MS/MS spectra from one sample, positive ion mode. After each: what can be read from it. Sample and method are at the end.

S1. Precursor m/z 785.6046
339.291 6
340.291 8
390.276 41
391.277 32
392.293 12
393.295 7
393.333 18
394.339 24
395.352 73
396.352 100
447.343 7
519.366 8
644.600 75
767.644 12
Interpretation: Assigned ions: 395.352 C25H47O3+, 339.291 C21H39O3+. [M+H]+ of C45H85O8P; a weak lead is CCCCCC=CCC=CCCCCCCCCCCCC(=O)OC(COC(=O)CCCCCCCCCCCCCCCCC)COP(=O)(O)OCC or something close to it. Class: Glycerophospholipids. (p = 0.51). Retention time: 494 s.

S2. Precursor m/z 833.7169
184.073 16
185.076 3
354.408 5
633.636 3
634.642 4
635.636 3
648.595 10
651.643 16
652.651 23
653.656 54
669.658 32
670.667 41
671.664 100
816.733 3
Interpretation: Precursor loses C6H10O5 to 671.664, C6H12O6 to 653.656. Retention time: 504 s.

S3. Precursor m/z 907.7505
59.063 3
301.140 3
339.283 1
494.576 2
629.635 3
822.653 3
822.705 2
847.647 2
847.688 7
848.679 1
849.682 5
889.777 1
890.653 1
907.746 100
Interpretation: Precursor loses C3H9N to 848.679. Tentative composition C57H99N2O6+. This ion alone may not settle the call. (p = 0.74). Retention time: 583 s.

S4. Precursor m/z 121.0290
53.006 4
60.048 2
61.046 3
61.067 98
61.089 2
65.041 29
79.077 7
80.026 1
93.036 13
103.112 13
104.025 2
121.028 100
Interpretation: Tentative composition C7H5O2+. A better scan would help confirm this. Retention time: 674 s.

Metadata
Source: Mus musculus
Treatment: high-fat diet
Time: 24 weeks of age
Strain: C57BL/6
Material: dorsal root ganglia
Study: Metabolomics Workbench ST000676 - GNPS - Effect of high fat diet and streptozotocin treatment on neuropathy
